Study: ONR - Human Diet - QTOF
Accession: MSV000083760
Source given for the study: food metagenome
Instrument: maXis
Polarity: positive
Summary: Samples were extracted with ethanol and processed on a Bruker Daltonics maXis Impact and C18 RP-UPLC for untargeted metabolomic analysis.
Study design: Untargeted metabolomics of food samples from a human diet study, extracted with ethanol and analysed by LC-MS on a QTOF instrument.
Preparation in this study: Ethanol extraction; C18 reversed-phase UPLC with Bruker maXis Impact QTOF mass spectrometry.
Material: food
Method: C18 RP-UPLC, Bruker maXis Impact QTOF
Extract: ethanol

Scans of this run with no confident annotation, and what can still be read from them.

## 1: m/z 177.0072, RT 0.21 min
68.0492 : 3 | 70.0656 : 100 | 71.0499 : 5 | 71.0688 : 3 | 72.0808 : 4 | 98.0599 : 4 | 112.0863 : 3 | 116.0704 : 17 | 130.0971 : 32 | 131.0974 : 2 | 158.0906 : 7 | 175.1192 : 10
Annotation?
Formula: undetermined. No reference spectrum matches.

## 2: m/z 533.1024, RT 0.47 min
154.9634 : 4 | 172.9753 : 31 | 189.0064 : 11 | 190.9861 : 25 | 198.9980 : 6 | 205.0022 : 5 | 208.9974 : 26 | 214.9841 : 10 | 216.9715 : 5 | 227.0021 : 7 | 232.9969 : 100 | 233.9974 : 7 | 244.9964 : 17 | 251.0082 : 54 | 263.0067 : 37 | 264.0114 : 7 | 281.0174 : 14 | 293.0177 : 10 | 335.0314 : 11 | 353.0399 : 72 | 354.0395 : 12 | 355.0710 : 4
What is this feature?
Mass differences fit C6H12O6 to 353.0399, C12H20O10 to 208.9974. Formula: undetermined. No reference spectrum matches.

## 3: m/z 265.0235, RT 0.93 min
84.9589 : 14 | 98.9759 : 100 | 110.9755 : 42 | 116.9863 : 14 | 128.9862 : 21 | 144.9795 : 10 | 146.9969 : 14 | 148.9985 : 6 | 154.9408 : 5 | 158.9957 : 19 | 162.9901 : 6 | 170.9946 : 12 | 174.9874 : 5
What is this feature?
Likely calcium adduct ion: CaC8H12NO5Na+.

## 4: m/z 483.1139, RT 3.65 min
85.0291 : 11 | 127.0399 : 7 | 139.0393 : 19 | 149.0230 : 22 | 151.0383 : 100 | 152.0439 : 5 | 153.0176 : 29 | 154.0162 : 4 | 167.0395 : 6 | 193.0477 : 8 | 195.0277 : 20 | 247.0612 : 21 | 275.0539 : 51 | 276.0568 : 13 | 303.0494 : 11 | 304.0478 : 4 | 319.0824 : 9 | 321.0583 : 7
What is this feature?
Mass differences fit C6H12O6 to 303.0494. By mass alone: 139.0393 C7H7O3+. Formula: undetermined. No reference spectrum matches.

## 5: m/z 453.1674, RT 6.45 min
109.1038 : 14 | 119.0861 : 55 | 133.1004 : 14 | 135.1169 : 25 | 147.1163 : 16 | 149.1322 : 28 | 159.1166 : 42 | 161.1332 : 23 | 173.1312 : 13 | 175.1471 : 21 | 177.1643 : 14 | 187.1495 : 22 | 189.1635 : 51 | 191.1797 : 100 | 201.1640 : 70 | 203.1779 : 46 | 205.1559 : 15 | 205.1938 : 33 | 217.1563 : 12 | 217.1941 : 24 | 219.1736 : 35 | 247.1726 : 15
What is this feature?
By mass alone: 159.1166 C12H15+, 149.1322 C11H17+, 147.1163 C11H15+, 135.1169 C10H15+, 133.1004 C10H13+. Formula: undetermined. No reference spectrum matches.

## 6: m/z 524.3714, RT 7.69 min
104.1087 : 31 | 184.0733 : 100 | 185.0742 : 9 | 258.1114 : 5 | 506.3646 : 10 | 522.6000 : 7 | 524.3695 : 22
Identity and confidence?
The ion is C26H55NO7P+. Class: Glycerophospholipids. A better scan would help confirm this.
Annotated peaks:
- 184.0733: C5H15NO4P+
- 524.3695: C26H55NO7P+ precursor

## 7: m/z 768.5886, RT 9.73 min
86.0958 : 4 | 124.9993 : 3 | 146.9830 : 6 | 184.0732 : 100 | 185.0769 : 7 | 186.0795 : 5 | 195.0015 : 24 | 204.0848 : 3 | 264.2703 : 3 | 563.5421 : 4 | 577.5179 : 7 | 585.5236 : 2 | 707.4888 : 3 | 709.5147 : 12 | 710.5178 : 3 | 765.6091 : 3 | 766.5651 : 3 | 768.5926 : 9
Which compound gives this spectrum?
Likely the lipid PC O-36:4 (C44H82NO7P, [M+H]+). A better scan would help confirm this.
Annotated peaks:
- 146.9830: C4H4O4P+
- 184.0732: C5H15NO4P+
- 577.5179: C37H69O4+ (loss of C7H14NO3P)
- 709.5147: C41H74O7P+ (loss of C3H9N)
- 768.5926: C44H83NO7P+ precursor

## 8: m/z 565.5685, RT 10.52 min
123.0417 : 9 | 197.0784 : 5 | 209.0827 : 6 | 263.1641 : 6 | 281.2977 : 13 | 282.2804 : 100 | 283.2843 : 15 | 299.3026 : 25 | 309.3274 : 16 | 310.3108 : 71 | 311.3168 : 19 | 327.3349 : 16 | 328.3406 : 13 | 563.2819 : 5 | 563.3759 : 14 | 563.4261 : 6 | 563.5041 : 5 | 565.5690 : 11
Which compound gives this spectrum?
Tentative composition C36H73N2O2+. This spectrum alone may not be enough to confirm it.
